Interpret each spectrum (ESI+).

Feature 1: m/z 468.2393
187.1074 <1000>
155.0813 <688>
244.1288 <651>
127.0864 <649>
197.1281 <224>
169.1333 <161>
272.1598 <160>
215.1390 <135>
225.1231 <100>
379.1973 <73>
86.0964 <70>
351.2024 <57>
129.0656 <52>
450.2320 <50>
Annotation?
Low-mass fragments fit 155.0813 C7H11N2O2+, 129.0656 C5H9N2O2+, 127.0864 C6H11N2O+, 86.0964 C5H12N+. No formula scored well. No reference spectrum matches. Elutes at 2.1 min.

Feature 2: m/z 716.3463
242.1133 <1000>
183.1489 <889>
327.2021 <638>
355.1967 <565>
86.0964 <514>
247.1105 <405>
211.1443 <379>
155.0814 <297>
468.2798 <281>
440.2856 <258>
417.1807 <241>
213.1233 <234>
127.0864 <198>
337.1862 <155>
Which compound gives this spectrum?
Low-mass fragments fit 155.0814 C7H11N2O2+, 127.0864 C6H11N2O+, 86.0964 C5H12N+. Commonly read as 86.0964 (leucine or isoleucine immonium), though other structures fit. No formula scored well. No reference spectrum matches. Elutes at 2.1 min.

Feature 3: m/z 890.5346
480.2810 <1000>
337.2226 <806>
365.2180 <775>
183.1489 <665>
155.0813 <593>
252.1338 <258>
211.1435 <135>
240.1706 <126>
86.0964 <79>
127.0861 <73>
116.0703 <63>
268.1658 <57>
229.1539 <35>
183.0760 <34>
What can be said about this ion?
Low-mass fragments fit 155.0813 C7H11N2O2+, 116.0703 C5H10NO2+, 86.0964 C5H12N+. No formula scored well. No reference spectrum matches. Elutes at 2.1 min.

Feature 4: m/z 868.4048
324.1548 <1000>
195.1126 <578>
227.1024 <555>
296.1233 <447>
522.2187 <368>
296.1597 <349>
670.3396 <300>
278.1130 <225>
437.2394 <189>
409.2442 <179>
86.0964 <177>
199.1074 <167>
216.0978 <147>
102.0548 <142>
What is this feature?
Ion C37H58N9O15+, likely [M+H]+ of C37H57N9O15; structure open. Elutes at 2.1 min.
Peaks:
- 296.1597 C14H22N3O4+
- 296.1233 C13H18N3O5+
- 199.1074 C9H15N2O3+
- 195.1126 C10H15N2O2+
- 102.0548 C4H8NO2+
- 86.0964 C5H12N+

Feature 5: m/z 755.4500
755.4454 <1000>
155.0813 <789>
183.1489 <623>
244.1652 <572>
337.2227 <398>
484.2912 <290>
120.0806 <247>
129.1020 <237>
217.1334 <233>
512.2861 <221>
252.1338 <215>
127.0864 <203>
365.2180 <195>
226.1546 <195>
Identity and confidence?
Low-mass fragments fit 155.0813 C7H11N2O2+, 127.0864 C6H11N2O+, 120.0806 C8H10N+. Commonly read as 120.0806 (phenylalanine immonium), though other structures fit. No formula scored well. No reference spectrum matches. Elutes at 2.1 min.

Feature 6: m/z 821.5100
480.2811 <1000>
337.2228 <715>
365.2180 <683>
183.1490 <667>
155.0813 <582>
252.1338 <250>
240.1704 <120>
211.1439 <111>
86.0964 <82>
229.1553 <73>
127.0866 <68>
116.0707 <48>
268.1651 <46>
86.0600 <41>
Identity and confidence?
Low-mass fragments fit 155.0813 C7H11N2O2+, 127.0866 C6H11N2O+, 86.0964 C5H12N+. No formula scored well. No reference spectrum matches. Elutes at 2.1 min.

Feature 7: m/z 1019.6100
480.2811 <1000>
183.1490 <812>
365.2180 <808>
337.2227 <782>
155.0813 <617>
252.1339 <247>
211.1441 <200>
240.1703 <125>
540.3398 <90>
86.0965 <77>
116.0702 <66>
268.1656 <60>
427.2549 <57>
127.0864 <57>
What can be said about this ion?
Low-mass fragments fit 155.0813 C7H11N2O2+, 127.0864 C6H11N2O+, 116.0702 C5H10NO2+, 86.0965 C5H12N+. No formula scored well. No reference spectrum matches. Elutes at 2.2 min.

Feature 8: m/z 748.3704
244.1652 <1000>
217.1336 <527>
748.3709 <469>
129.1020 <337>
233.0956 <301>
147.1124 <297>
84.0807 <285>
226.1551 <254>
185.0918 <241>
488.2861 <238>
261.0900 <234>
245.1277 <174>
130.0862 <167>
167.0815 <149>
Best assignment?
[M+H]+ of C35H53N7O9S; probably CSCCC(NC(=O)C(N)CCC(=O)O)C(=O)N1CCCC1C(=O)NC(Cc1ccccc1)C(=O)N1CCCC1C(=O)NC(CCCCN)C(=O)O or a near isomer. Class: Polypeptides. Elutes at 2.2 min.
Ranked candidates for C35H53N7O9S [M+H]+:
- CSCCC(NC(=O)C(N)CCC(=O)O)C(=O)N1CCCC1C(=O)NC(Cc1ccccc1)C(=O)N1CCCC1C(=O)NC(CCCCN)C(=O)O 0.78
- none of these 0.22
Peaks:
- 748.3709 precursor
- 245.1277 C14H17N2O2+
- 244.1652 C11H22N3O3+
- 226.1551 C11H20N3O2+
- 217.1336 C13H17N2O+
- 185.0918 C8H13N2O3+
- 167.0815 C8H11N2O2+
- 147.1124 C6H15N2O2+
- 130.0862 C6H12NO2+
- 129.1020 C6H13N2O+
- 84.0807 C5H10N+

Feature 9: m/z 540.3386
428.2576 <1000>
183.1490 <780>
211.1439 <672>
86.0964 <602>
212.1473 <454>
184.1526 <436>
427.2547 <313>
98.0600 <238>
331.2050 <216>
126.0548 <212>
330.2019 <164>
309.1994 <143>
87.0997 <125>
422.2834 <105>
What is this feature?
Composition C26H46N5O7+; not identified further. Class: Polypeptides. Elutes at 2.2 min.
Peaks:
- 427.2547 C20H35N4O6+ (loss of C6H11NO)
- 422.2834 C19H40N3O7+ (loss of C7H6N2)
- 330.2019 C15H28N3O5+
- 211.1439 C11H19N2O2+
- 183.1490 C10H19N2O+
- 126.0548 C6H8NO2+
- 98.0600 C5H8NO+
- 86.0964 C5H12N+

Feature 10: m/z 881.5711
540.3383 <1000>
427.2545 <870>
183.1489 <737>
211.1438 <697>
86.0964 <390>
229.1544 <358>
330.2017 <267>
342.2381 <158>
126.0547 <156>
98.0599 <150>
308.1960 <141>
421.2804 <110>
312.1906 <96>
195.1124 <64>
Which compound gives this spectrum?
Low-mass fragments fit 126.0547 C6H8NO2+, 98.0599 C5H8NO+, 86.0964 C5H12N+. Commonly read as 86.0964 (leucine or isoleucine immonium), though other structures fit. No formula scored well. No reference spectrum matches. Elutes at 2.2 min.

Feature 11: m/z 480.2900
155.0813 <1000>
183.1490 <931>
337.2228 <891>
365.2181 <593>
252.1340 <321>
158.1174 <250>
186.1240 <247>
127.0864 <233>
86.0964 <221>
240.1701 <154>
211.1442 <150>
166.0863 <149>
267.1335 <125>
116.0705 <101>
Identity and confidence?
Low-mass fragments fit 158.1174 C8H16NO2+, 155.0813 C7H11N2O2+, 127.0864 C6H11N2O+, 116.0705 C5H10NO2+, 86.0964 C5H12N+. Commonly read as 86.0964 (leucine or isoleucine immonium), though other structures fit. Ranked ion formulas (unconfirmed): C25H42N3O4S+, score 0.08. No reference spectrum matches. Elutes at 2.2 min.

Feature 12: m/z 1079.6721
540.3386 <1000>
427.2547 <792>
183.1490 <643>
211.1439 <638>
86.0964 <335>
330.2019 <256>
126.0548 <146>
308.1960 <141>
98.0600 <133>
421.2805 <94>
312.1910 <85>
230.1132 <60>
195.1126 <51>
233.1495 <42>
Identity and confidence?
Ion C52H91N10O14+, likely [2M+H]+ of C26H45N5O7; structure open. Class: Polypeptides. Another ion of the same compound would help confirm this. Elutes at 2.2 min.
Peaks:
- 308.1960 C16H26N3O3+
- 230.1132 C9H16N3O4+
- 211.1439 C11H19N2O2+
- 195.1126 C10H15N2O2+
- 183.1490 C10H19N2O+
- 126.0548 C6H8NO2+
- 98.0600 C5H8NO+
- 86.0964 C5H12N+

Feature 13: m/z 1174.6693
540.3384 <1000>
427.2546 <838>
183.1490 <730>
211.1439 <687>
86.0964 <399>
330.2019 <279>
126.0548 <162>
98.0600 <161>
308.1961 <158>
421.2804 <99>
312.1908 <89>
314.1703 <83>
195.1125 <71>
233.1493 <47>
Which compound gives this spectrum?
Low-mass fragments fit 126.0548 C6H8NO2+, 98.0600 C5H8NO+, 86.0964 C5H12N+. Commonly read as 86.0964 (leucine or isoleucine immonium), though other structures fit. No formula scored well. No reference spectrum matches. Elutes at 2.2 min.

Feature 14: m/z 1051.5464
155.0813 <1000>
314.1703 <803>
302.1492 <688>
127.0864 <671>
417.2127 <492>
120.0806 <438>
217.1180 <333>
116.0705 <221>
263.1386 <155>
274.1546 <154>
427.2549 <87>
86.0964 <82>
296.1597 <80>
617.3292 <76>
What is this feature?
Low-mass fragments fit 155.0813 C7H11N2O2+, 127.0864 C6H11N2O+, 120.0806 C8H10N+, 116.0705 C5H10NO2+, 86.0964 C5H12N+. Commonly read as 120.0806 (phenylalanine immonium), though other structures fit. No formula scored well. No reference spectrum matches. Elutes at 2.2 min.

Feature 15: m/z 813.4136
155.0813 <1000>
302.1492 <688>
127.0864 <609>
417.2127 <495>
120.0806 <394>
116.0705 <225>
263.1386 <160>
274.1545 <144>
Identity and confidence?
Low-mass fragments fit 155.0813 C7H11N2O2+, 127.0864 C6H11N2O+, 120.0806 C8H10N+, 116.0705 C5H10NO2+. Commonly read as 120.0806 (phenylalanine immonium), though other structures fit. No formula scored well. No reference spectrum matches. Elutes at 2.2 min.

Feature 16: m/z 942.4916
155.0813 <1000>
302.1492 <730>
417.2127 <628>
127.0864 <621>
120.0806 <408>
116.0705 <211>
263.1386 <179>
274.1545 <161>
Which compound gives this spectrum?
Low-mass fragments fit 155.0813 C7H11N2O2+, 127.0864 C6H11N2O+, 120.0806 C8H10N+, 116.0705 C5H10NO2+. Commonly read as 120.0806 (phenylalanine immonium), though other structures fit. No formula scored well. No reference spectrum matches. Elutes at 2.2 min.

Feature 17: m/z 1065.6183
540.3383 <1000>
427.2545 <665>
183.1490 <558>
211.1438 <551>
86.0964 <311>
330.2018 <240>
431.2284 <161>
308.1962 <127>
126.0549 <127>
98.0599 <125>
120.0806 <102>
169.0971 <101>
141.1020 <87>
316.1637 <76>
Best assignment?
Low-mass fragments fit 169.0971 C8H13N2O2+, 126.0549 C6H8NO2+, 120.0806 C8H10N+, 98.0599 C5H8NO+, 86.0964 C5H12N+. Commonly read as 86.0964 (leucine or isoleucine immonium), though other structures fit. No formula scored well. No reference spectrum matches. Elutes at 2.2 min.

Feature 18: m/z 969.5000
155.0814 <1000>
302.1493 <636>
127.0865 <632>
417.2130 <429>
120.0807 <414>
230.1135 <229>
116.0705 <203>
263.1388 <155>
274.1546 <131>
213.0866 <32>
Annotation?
Low-mass fragments fit 155.0814 C7H11N2O2+, 127.0865 C6H11N2O+, 120.0807 C8H10N+, 116.0705 C5H10NO2+. Commonly read as 120.0807 (phenylalanine immonium), though other structures fit. No formula scored well. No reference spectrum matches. Elutes at 2.2 min.

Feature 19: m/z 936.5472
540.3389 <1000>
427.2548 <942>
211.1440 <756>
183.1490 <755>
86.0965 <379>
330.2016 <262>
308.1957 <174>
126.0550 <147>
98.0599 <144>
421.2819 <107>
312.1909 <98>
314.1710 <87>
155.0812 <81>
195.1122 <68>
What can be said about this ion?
Low-mass fragments fit 126.0550 C6H8NO2+, 98.0599 C5H8NO+, 86.0965 C5H12N+. Commonly read as 86.0965 (leucine or isoleucine immonium), though other structures fit. No formula scored well. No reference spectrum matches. Elutes at 2.2 min.

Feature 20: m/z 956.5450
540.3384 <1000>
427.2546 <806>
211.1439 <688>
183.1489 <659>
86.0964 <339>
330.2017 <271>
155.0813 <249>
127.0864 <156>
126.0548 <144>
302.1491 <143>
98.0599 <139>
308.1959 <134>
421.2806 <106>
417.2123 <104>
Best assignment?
Low-mass fragments fit 155.0813 C7H11N2O2+, 127.0864 C6H11N2O+, 126.0548 C6H8NO2+, 98.0599 C5H8NO+, 86.0964 C5H12N+. Commonly read as 86.0964 (leucine or isoleucine immonium), though other structures fit. No formula scored well. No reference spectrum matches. Elutes at 2.2 min.

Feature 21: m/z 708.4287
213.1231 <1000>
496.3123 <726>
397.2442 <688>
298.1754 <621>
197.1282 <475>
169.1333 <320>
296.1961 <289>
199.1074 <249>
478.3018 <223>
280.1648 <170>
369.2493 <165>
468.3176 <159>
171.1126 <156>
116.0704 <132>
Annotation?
[M+H]+ of C34H57N7O9; probably CC(C)C(NC(=O)C(NC(=O)C1CCCN1C(=O)C(N)C(C)O)C(C)C)C(=O)NC(C(=O)N1CCCC1C(=O)N1CCCC1C(=O)O)C(C)C or a near isomer. Class: Polypeptides. Elutes at 2.2 min.
Ranked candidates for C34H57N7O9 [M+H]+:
- CC(C)C(NC(=O)C(NC(=O)C1CCCN1C(=O)C(N)C(C)O)C(C)C)C(=O)NC(C(=O)N1CCCC1C(=O)N1CCCC1C(=O)O)C(C)C 0.79
- none of these 0.21
Peaks:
- 496.3123 C24H42N5O6+
- 298.1754 C14H24N3O4+
- 296.1961 C15H26N3O3+
- 280.1648 C14H22N3O3+
- 213.1231 C10H17N2O3+
- 199.1074 C9H15N2O3+
- 197.1282 C10H17N2O2+
- 171.1126 C8H15N2O2+
- 169.1333 C9H17N2O+
- 116.0704 C5H10NO2+

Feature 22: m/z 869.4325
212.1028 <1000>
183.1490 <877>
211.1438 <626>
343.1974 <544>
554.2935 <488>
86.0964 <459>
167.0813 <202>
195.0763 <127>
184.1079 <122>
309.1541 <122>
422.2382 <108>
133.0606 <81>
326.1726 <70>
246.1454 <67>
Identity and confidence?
Low-mass fragments fit 167.0813 C8H11N2O2+, 86.0964 C5H12N+. Commonly read as 86.0964 (leucine or isoleucine immonium), though other structures fit. No formula scored well. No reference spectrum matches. Elutes at 2.2 min.

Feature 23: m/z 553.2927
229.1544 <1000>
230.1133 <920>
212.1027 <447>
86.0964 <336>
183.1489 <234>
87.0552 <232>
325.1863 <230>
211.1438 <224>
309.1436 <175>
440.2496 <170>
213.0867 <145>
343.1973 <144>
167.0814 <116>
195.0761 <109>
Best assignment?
Low-mass fragments fit 167.0814 C8H11N2O2+, 87.0552 C3H7N2O+, 86.0964 C5H12N+. Commonly read as 86.0964 (leucine or isoleucine immonium), though other structures fit. No formula scored well. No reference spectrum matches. Elutes at 2.3 min.

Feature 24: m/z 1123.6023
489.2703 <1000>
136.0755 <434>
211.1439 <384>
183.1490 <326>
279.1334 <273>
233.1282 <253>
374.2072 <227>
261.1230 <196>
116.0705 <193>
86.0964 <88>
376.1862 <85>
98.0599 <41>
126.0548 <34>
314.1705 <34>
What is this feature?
Low-mass fragments fit 136.0755 C8H10NO+, 116.0705 C5H10NO2+, 86.0964 C5H12N+. Commonly read as 136.0755 (tyrosine immonium), though other structures fit. No formula scored well. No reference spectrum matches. Elutes at 2.3 min.

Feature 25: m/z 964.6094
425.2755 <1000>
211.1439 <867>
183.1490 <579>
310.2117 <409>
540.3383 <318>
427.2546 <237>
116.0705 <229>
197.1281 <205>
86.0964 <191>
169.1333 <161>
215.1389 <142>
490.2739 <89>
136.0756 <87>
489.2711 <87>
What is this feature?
Low-mass fragments fit 169.1333 C9H17N2O+, 136.0756 C8H10NO+, 116.0705 C5H10NO2+, 86.0964 C5H12N+. Commonly read as 86.0964 (leucine or isoleucine immonium), though other structures fit. No formula scored well. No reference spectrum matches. Elutes at 2.3 min.

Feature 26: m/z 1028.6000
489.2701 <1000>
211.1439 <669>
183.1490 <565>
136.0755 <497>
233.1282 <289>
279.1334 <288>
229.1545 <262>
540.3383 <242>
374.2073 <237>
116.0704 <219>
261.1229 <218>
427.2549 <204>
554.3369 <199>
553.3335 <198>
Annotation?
Low-mass fragments fit 136.0755 C8H10NO+, 116.0704 C5H10NO2+. Commonly read as 136.0755 (tyrosine immonium), though other structures fit. No formula scored well. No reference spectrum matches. Elutes at 2.3 min.

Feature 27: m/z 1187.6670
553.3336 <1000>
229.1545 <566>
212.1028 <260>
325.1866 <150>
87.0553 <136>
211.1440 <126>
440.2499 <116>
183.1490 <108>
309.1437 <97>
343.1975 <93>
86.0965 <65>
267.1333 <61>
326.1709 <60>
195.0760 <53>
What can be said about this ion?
Low-mass fragments fit 87.0553 C3H7N2O+, 86.0965 C5H12N+. No formula scored well. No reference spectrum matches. Elutes at 2.3 min.

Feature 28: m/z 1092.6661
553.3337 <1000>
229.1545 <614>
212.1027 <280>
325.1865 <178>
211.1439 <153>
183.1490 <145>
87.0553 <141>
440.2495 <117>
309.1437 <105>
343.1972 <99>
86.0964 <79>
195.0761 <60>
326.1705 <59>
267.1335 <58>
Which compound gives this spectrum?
Low-mass fragments fit 87.0553 C3H7N2O+, 86.0964 C5H12N+. No formula scored well. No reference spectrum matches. Elutes at 2.3 min.

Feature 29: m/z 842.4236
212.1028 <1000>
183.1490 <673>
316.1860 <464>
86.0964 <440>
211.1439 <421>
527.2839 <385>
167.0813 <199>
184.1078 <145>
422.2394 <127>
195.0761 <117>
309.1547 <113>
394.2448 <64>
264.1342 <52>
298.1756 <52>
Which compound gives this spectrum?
Tentative composition C36H60N9O14+. Elutes at 2.3 min.
Peaks:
- 264.1342 C13H18N3O3+
- 212.1028 C9H14N3O3+
- 211.1439 C11H19N2O2+
- 195.0761 C9H11N2O3+
- 184.1078 C8H14N3O2+
- 183.1490 C10H19N2O+
- 167.0813 C8H11N2O2+
- 86.0964 C5H12N+

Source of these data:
Organism or sample type: Pseudomonas
Mass spectrometer: Q Exactive
Dataset: Fractions Pseudomonas
MassIVE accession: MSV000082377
